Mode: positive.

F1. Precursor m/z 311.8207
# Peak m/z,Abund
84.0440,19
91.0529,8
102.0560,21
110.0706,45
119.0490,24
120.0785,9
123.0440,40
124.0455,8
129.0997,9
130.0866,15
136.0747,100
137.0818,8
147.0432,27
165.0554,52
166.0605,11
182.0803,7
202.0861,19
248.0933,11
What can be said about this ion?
Fragments with one fitting formula: 110.0706 C5H8N3+, 84.0440 C4H6NO+. Commonly read as 110.0706 (histidine immonium), 84.0440 (glutamate or glutamine fragment), though other structures fit. tR 33 s.

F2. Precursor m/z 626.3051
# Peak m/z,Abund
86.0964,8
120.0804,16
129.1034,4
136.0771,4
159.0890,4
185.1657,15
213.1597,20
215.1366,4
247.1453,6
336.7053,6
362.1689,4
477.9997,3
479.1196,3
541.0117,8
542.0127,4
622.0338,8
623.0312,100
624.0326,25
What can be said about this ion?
Fragments with one fitting formula: 120.0804 C8H10N+, 86.0964 C5H12N+. Commonly read as 120.0804 (phenylalanine immonium), though other structures fit. tR 225 s.

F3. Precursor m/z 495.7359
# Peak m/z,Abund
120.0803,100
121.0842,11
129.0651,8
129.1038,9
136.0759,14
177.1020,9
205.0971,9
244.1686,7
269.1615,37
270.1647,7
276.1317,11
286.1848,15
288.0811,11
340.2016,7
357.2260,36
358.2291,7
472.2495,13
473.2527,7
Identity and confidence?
Fragments with one fitting formula: 136.0759 C8H10NO+, 129.0651 C5H9N2O2+, 120.0803 C8H10N+. Commonly read as 120.0803 (phenylalanine immonium), though other structures fit. tR 169 s.

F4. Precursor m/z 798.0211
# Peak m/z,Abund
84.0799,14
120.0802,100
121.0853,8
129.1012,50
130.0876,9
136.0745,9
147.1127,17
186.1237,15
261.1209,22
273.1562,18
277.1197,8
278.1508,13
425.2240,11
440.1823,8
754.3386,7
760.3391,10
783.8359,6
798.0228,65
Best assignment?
Fragments with one fitting formula: 147.1127 C6H15N2O2+, 120.0802 C8H10N+. Commonly read as 120.0802 (phenylalanine immonium), though other structures fit. tR 220 s.

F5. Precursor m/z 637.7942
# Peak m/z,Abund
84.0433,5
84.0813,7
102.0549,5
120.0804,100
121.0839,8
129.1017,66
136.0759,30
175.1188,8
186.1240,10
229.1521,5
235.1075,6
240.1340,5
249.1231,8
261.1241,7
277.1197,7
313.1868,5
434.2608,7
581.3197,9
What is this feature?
Fragments with one fitting formula: 136.0759 C8H10NO+, 129.1017 C6H13N2O+, 120.0804 C8H10N+, 102.0549 C4H8NO2+. Commonly read as 136.0759 (tyrosine immonium), 120.0804 (phenylalanine immonium), though other structures fit. tR 218 s.

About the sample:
Organism: Mus musculus
Mass spectrometer: impact
Preparation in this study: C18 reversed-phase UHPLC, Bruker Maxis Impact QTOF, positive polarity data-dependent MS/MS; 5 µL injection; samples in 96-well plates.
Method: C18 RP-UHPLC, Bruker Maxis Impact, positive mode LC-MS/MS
